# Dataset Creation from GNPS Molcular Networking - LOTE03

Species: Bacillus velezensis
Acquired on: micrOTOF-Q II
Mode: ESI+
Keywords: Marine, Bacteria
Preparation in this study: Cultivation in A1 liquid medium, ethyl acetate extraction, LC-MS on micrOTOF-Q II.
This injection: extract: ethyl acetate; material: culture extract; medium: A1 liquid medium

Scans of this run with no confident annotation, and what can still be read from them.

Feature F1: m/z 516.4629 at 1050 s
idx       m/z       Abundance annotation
1         462.429   21
2         480.438   98
3         481.441   23
4         498.452   999       C30H60NO4+ (H2O lost)
5         499.453   380
6         500.458   54
7         516.462   138       C30H62NO5+ precursor
Result: Best ion formula, uncertain: C30H62NO5+.

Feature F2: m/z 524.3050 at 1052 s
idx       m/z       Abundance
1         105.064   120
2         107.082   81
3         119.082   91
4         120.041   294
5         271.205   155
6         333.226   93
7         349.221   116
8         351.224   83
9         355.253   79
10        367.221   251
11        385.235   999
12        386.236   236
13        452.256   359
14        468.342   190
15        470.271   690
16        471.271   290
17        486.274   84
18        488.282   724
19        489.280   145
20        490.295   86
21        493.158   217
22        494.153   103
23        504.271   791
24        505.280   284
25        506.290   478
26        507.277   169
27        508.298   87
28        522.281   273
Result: Precursor loses NH3 to 507.277, H2O to 506.290, 2 H2O to 488.282, 3 H2O to 470.271.

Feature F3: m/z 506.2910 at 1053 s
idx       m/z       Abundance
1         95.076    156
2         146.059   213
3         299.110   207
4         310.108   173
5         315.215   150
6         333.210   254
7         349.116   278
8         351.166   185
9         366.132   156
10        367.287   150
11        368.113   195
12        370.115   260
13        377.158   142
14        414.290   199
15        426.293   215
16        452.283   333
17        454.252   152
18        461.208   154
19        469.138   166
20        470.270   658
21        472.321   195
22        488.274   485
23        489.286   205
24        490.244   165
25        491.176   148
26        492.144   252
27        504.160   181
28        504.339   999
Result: Precursor loses 2 H2O to 470.270.

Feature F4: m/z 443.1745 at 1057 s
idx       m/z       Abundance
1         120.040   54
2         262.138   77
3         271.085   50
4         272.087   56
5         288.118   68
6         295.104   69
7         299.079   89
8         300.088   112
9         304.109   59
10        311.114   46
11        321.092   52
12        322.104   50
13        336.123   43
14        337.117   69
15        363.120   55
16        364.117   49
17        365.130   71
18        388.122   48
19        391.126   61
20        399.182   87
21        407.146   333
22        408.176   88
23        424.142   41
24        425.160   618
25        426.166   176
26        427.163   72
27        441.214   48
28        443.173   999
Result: Precursor loses H2O to 425.160, CO2 to 399.182.

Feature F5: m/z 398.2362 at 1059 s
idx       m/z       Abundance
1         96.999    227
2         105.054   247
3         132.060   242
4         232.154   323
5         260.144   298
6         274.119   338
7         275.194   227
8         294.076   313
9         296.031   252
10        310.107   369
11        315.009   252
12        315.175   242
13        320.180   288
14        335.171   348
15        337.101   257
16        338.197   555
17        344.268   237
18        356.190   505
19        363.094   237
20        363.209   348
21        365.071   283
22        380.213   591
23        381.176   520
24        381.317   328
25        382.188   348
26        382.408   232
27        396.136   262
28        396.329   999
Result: Precursor loses C3H6 to 356.190. Small ions: 105.054 C4H9O3+.

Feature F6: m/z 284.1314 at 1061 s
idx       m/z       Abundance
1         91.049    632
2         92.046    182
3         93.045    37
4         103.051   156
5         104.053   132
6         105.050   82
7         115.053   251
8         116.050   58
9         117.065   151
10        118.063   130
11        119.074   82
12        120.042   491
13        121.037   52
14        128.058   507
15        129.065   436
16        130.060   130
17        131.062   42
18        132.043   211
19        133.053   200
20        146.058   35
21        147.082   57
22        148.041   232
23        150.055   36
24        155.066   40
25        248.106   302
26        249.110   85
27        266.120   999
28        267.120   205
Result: Precursor loses H2O to 266.120. Small ions: 117.065 C4H9N2O2+.

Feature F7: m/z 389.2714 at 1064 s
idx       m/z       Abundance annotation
1         95.076    29
2         97.059    180
3         105.068   72
4         107.081   62
5         109.064   284
6         119.082   46
7         123.077   52
8         133.102   29
9         275.194   30
10        277.196   16
11        279.172   20
12        289.217   17
13        307.231   26
14        317.228   37        C24H29+ (H8O4 lost)
15        325.252   69        C23H33O+ (CH2O2 + H2O lost)
16        335.237   276       C24H31O+ (3 H2O lost)
17        336.243   67
18        337.250   31
19        343.232   19
20        353.247   472       C24H33O2+ (2 H2O lost)
21        354.250   130
22        355.262   35
23        371.259   757       C24H35O3+ (H2O lost)
24        372.263   211
25        373.268   34
26        387.248   24
27        389.270   999       C24H37O4+ precursor
Result: C24H37O4+; most likely C24H36O4 as [M+H]+. No structure assigned. Class: Steroids and steroid derivatives.

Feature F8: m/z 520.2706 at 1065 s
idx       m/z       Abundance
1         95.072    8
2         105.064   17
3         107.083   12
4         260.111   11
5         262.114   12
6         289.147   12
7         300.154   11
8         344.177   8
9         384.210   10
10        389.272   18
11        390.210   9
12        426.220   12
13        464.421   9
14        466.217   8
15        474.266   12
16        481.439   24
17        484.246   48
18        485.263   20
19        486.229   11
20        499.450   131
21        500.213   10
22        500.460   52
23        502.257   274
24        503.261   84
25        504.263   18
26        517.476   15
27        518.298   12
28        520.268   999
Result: Precursor loses H2O to 502.257, 2 H2O to 484.246.

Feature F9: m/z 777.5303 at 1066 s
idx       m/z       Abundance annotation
1         97.059    44
2         109.063   60
3         335.236   62        C24H31O+
4         336.240   21
5         353.246   101       C24H33O2+
6         354.250   33
7         371.259   144       C24H35O3+
8         372.263   52
9         389.270   999       C24H37O4+
10        390.272   425
11        391.273   70
Result: Best ion formula, uncertain: C48H73O8+. Class: Steroids and steroid derivatives.

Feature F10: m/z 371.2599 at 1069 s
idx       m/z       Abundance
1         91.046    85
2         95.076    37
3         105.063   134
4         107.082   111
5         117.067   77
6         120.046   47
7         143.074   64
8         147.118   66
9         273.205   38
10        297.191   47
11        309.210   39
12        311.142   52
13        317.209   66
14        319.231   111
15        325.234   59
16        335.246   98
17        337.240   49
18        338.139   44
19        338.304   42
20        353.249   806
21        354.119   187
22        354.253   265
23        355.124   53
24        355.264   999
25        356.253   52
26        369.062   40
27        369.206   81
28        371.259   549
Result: Composition C24H35O3+; not identified further.

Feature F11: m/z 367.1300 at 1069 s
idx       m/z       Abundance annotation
1         91.053    34
2         94.021    51
3         99.034    35
4         104.048   123
5         105.046   178       C6H5N2+
6         106.045   74
7         112.033   86
8         120.044   69        C7H6NO+
9         132.044   999       C8H6NO+
10        144.081   43        C10H10N+
11        150.056   129       C8H8NO2+
12        272.120   47
13        279.191   41
14        287.071   43        C19H11O3+ (CH8N2O2 lost)
15        287.205   44
16        291.193   37
17        294.107   71
18        305.198   42
19        311.090   37
20        321.128   47
21        329.082   69
22        341.151   43
23        347.074   67
24        348.114   77
25        349.140   48
26        350.078   51
27        351.092   47
28        365.147   53
Result: Best ion formula, uncertain: C20H19N2O5+.

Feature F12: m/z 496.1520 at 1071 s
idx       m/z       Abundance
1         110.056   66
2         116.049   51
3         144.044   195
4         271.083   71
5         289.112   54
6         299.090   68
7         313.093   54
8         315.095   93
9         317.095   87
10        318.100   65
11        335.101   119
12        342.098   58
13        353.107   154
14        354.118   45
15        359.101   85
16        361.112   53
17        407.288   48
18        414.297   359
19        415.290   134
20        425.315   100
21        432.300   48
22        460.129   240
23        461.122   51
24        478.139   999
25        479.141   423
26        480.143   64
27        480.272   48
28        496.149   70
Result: Precursor loses H2O to 478.139, 2 H2O to 460.129. Small ions: 116.049 C8H6N+.

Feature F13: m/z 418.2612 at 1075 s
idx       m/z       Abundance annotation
1         105.058   21
2         106.063   63
3         122.059   28
4         134.058   55
5         150.052   118
6         336.215   21
7         338.250   110       C23H32NO+ (CH4O4 lost)
8         339.247   25
9         340.224   69
10        354.239   26
11        356.248   35
12        364.227   494       C24H30NO2+ (3 H2O lost)
13        365.233   90
14        366.229   21
15        382.237   999       C24H32NO3+ (2 H2O lost)
16        383.241   299
17        384.238   35
18        400.245   116
19        401.241   23
Result: Best ion formula, uncertain: C24H36NO5+.

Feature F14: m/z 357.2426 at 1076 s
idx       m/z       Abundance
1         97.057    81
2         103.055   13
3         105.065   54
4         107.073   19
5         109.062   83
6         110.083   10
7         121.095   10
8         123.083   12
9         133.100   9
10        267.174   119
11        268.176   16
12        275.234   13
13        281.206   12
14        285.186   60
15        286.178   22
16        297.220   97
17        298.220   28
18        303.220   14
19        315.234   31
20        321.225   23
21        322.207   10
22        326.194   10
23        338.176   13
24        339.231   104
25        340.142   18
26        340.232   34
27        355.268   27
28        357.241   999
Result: Best ion formula, uncertain: C23H33O3+.

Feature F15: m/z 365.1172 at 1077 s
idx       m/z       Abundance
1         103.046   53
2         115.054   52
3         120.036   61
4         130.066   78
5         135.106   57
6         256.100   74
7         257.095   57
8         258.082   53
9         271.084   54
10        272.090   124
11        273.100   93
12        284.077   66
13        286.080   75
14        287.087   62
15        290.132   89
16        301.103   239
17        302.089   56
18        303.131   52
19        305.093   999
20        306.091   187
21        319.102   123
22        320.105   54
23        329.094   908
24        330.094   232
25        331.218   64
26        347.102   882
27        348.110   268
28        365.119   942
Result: Precursor loses 2 H2O to 329.094, C2H4O2 to 305.093. Small ions: 130.066 C9H8N+, 115.054 C9H7+.
